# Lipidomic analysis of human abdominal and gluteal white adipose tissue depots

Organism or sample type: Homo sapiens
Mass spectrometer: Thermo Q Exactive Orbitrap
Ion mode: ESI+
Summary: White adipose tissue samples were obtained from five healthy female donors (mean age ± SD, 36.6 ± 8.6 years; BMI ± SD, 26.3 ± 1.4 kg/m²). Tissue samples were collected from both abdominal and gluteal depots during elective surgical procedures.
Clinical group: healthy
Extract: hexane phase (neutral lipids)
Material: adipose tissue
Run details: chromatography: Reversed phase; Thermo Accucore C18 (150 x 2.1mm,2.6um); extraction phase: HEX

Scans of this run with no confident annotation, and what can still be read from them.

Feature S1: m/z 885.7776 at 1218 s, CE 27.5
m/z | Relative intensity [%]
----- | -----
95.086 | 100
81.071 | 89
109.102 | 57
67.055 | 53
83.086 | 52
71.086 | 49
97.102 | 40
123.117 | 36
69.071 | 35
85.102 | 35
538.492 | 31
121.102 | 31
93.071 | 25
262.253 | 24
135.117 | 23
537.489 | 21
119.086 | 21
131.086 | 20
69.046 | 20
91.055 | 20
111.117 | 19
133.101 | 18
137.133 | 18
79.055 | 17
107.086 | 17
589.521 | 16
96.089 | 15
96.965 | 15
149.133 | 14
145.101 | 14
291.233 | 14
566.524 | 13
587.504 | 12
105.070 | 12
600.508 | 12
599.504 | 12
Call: Composition C56H102NO6+; not identified further. The selected precursor is its M+1 isotope peak.

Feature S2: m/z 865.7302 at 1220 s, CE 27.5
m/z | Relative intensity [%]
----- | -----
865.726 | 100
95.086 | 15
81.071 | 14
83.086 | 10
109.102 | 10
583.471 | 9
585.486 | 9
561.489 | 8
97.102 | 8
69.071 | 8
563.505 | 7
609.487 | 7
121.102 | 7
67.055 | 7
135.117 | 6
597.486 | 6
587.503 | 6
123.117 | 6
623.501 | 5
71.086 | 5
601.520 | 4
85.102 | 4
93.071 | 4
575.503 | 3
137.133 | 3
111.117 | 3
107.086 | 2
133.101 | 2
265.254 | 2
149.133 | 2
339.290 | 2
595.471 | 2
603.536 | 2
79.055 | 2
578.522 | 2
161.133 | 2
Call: Ion C54H98NaO6+, likely [M+Na]+ of C54H98O6; structure open. A better scan would help confirm this.
Annotated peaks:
  m/z 67.055 C5H7+
  m/z 69.071 C5H9+
  m/z 71.086 C5H11+
  m/z 79.055 C6H7+
  m/z 81.071 C6H9+
  m/z 83.086 C6H11+
  m/z 85.102 C6H13+
  m/z 93.071 C7H9+
  m/z 95.086 C7H11+
  m/z 97.102 C7H13+
  m/z 107.086 C8H11+
  m/z 109.102 C8H13+
  m/z 111.117 C8H15+
  m/z 133.101 C10H13+
  m/z 137.133 C10H17+
  m/z 161.133 C12H17+
  m/z 265.254 C18H33O+
  m/z 339.290 C21H39O3+
  m/z 575.503 C35H68NaO4+
  m/z 583.471 C36H64NaO4+
  m/z 585.486 C36H66NaO4+
  m/z 587.503 C36H68NaO4+
  m/z 595.471 C37H64NaO4+
  m/z 597.486 C37H66NaO4+
  m/z 609.487 C38H66NaO4+
  m/z 865.726 C54H98NaO6+ precursor

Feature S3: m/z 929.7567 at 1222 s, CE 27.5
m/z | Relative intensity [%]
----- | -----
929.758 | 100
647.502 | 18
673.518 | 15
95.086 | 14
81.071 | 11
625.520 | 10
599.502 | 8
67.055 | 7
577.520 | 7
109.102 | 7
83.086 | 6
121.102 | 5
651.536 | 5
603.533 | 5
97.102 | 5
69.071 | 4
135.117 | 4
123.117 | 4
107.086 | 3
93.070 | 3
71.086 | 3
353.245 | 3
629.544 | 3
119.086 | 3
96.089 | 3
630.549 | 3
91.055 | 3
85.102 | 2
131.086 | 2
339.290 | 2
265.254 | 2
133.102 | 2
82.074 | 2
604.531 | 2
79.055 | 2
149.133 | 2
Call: Tentative composition C59H102NaO6+.
Annotated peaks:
  m/z 67.055 C5H7+
  m/z 69.071 C5H9+
  m/z 71.086 C5H11+
  m/z 79.055 C6H7+
  m/z 81.071 C6H9+
  m/z 83.086 C6H11+
  m/z 85.102 C6H13+
  m/z 91.055 C7H7+
  m/z 93.070 C7H9+
  m/z 95.086 C7H11+
  m/z 97.102 C7H13+
  m/z 107.086 C8H11+
  m/z 109.102 C8H13+
  m/z 119.086 C9H11+
  m/z 131.086 C10H11+
  m/z 133.102 C10H13+
  m/z 265.254 C18H33O+
  m/z 599.502 C37H68NaO4+
  m/z 625.520 C39H70NaO4+
  m/z 647.502 C41H68NaO4+
  m/z 673.518 C43H70NaO4+
  m/z 929.758 C59H102NaO6+ precursor

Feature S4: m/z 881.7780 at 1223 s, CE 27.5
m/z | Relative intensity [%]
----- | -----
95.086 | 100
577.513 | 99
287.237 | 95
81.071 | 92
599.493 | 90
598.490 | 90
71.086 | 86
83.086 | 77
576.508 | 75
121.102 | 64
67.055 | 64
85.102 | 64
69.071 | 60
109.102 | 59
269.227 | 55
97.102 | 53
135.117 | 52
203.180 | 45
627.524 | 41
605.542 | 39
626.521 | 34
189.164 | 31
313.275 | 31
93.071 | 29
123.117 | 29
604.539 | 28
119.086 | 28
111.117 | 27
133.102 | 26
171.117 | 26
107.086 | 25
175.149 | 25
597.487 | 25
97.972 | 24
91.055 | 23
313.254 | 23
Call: Low-mass fragments fit 171.117 C13H15+, 133.102 C10H13+, 119.086 C9H11+, 111.117 C8H15+, 109.102 C8H13+, 107.086 C8H11+, 97.102 C7H13+, 95.086 C7H11+, 93.071 C7H9+, 91.055 C7H7+, 85.102 C6H13+, 83.086 C6H11+, 81.071 C6H9+, 71.086 C5H11+, 69.071 C5H9+, 67.055 C5H7+. Formula: undetermined. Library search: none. The spectrum may be mixed.

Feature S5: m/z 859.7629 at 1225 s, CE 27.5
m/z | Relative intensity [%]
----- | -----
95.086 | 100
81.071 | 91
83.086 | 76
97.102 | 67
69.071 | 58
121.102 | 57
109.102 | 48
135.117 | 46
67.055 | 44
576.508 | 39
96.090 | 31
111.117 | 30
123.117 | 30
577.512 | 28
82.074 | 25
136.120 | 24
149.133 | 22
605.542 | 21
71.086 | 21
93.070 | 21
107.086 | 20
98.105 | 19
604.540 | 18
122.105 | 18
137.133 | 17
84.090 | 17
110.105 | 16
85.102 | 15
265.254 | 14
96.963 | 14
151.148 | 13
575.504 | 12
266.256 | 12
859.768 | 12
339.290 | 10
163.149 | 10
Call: Tentative composition C54H100NO6+. The selected precursor is its M+1 isotope peak.

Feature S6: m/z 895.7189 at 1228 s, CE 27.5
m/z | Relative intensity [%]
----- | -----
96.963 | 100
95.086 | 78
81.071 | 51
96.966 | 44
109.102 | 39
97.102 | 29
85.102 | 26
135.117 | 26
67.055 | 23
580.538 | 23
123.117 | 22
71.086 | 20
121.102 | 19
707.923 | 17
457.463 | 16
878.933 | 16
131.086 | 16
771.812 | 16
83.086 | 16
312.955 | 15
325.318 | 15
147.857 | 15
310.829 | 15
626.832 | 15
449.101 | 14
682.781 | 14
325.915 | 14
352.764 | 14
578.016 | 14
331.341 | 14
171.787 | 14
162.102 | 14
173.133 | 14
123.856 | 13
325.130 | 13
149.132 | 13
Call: Tentative composition C55H100KO6+. This ion alone may not settle the call.
Annotated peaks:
  m/z 67.055 C5H7+
  m/z 71.086 C5H11+
  m/z 81.071 C6H9+
  m/z 83.086 C6H11+
  m/z 85.102 C6H13+
  m/z 95.086 C7H11+
  m/z 97.102 C7H13+
  m/z 109.102 C8H13+
  m/z 131.086 C10H11+
  m/z 173.133 C13H17+
  m/z 457.463 C29H61O3+

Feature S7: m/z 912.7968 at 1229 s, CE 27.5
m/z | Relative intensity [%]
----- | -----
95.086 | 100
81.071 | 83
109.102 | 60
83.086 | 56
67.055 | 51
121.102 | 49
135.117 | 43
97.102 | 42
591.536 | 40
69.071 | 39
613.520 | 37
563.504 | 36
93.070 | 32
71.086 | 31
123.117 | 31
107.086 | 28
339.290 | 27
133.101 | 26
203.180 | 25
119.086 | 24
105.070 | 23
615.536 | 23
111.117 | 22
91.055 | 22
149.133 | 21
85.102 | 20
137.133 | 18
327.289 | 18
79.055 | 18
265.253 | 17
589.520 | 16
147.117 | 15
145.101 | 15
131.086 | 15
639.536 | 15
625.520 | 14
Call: Tentative composition C56H107NNaO6+. This ion alone may not settle the call.
Annotated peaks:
  m/z 67.055 C5H7+
  m/z 69.071 C5H9+
  m/z 71.086 C5H11+
  m/z 79.055 C6H7+
  m/z 81.071 C6H9+
  m/z 83.086 C6H11+
  m/z 85.102 C6H13+
  m/z 91.055 C7H7+
  m/z 93.070 C7H9+
  m/z 95.086 C7H11+
  m/z 97.102 C7H13+
  m/z 105.070 C8H9+
  m/z 107.086 C8H11+
  m/z 109.102 C8H13+
  m/z 111.117 C8H15+
  m/z 119.086 C9H11+
  m/z 131.086 C10H11+
  m/z 133.101 C10H13+
  m/z 137.133 C10H17+
  m/z 145.101 C11H13+
  m/z 147.117 C11H15+
  m/z 203.180 C15H23+
  m/z 265.253 C18H33O+
  m/z 589.520 C36H70NaO4+
  m/z 613.520 C38H70NaO4+
  m/z 625.520 C39H70NaO4+
  m/z 639.536 C40H72NaO4+

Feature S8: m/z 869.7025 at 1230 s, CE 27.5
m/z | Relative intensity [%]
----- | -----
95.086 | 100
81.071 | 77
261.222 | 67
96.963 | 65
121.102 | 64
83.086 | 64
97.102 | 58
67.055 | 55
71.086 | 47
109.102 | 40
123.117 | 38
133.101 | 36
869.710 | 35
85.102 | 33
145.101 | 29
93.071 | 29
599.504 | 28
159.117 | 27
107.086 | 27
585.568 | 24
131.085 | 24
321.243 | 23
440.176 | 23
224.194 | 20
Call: Tentative composition C53H98KO6+.
Annotated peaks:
  m/z 67.055 C5H7+
  m/z 71.086 C5H11+
  m/z 81.071 C6H9+
  m/z 83.086 C6H11+
  m/z 85.102 C6H13+
  m/z 93.071 C7H9+
  m/z 95.086 C7H11+
  m/z 97.102 C7H13+
  m/z 107.086 C8H11+
  m/z 109.102 C8H13+
  m/z 133.101 C10H13+
  m/z 145.101 C11H13+
  m/z 159.117 C12H15+
  m/z 261.222 C18H29O+
  m/z 321.243 C20H33O3+
  m/z 599.504 C39H67O4+
  m/z 869.710 C53H98KO6+ precursor

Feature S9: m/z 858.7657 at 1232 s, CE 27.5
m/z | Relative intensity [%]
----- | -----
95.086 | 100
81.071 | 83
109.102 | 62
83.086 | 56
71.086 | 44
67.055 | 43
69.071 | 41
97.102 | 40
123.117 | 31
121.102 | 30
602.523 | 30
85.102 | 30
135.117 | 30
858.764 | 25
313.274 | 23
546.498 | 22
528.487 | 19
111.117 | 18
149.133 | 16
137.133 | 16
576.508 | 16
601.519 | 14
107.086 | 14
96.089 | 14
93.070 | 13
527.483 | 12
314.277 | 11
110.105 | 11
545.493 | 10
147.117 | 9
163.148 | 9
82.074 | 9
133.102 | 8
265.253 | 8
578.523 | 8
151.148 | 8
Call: Tentative composition C55H101O6+.

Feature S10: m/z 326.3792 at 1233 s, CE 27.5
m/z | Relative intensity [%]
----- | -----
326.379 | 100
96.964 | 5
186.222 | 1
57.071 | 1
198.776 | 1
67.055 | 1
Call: Tentative composition C22H48N+.

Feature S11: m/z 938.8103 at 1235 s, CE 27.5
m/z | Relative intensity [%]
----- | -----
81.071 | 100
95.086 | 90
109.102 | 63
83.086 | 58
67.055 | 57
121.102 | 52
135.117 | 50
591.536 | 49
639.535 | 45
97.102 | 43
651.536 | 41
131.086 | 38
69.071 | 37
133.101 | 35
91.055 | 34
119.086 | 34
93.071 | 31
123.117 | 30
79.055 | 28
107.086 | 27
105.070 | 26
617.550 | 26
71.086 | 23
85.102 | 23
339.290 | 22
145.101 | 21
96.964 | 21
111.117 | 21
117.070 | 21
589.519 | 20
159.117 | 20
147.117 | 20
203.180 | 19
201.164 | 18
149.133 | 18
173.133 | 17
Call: Tentative composition C60H106NO6+.

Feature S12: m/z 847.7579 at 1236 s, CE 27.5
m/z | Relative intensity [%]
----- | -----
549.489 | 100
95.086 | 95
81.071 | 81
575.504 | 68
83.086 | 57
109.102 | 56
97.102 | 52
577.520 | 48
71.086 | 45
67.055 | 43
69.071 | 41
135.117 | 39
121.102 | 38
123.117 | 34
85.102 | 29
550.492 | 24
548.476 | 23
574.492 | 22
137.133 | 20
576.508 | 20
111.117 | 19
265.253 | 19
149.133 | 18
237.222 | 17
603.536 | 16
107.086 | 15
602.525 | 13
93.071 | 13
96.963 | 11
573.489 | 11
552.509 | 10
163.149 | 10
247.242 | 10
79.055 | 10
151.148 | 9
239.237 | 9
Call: Tentative composition C53H100NO6+.

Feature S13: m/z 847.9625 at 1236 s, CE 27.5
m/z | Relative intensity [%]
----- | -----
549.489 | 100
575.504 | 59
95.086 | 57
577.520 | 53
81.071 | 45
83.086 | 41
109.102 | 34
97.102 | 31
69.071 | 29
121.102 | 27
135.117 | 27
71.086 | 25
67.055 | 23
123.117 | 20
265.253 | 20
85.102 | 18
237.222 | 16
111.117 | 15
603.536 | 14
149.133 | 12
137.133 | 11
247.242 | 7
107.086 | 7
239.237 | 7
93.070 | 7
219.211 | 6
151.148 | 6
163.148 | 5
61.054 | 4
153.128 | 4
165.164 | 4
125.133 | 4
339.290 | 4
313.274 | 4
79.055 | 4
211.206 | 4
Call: Low-mass fragments fit 163.148 C12H19+, 151.148 C11H19+, 137.133 C10H17+, 111.117 C8H15+, 109.102 C8H13+, 107.086 C8H11+, 97.102 C7H13+, 95.086 C7H11+, 93.070 C7H9+, 85.102 C6H13+, 83.086 C6H11+, 81.071 C6H9+, 71.086 C5H11+, 69.071 C5H9+, 67.055 C5H7+. Formula: undetermined. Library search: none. The spectrum may be mixed.

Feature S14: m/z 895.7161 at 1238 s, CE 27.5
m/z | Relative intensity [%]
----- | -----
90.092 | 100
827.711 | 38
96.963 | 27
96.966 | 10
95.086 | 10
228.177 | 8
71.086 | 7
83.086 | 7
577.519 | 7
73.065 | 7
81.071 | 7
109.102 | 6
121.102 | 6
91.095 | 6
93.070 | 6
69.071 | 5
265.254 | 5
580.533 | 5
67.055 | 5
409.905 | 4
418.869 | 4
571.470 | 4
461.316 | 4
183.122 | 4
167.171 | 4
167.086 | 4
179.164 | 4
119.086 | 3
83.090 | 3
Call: Tentative composition C55H100KO6+. This ion alone may not settle the call. Much of the strong signal is not assigned to this ion.

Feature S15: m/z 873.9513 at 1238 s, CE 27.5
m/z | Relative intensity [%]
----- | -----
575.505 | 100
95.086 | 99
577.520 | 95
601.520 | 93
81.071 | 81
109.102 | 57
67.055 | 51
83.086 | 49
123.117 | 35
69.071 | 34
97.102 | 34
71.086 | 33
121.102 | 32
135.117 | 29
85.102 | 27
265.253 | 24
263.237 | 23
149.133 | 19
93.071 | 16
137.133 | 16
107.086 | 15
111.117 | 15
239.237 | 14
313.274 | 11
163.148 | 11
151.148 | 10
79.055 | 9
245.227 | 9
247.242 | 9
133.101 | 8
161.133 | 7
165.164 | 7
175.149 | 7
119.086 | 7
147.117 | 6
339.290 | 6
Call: Low-mass fragments fit 165.164 C12H21+, 163.148 C12H19+, 161.133 C12H17+, 151.148 C11H19+, 147.117 C11H15+, 137.133 C10H17+, 133.101 C10H13+, 119.086 C9H11+, 111.117 C8H15+, 109.102 C8H13+, 107.086 C8H11+, 97.102 C7H13+, 95.086 C7H11+, 93.071 C7H9+, 85.102 C6H13+, 83.086 C6H11+, 81.071 C6H9+, 79.055 C6H7+, 71.086 C5H11+, 69.071 C5H9+, 67.055 C5H7+. Formula: undetermined. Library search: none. The spectrum may be mixed.
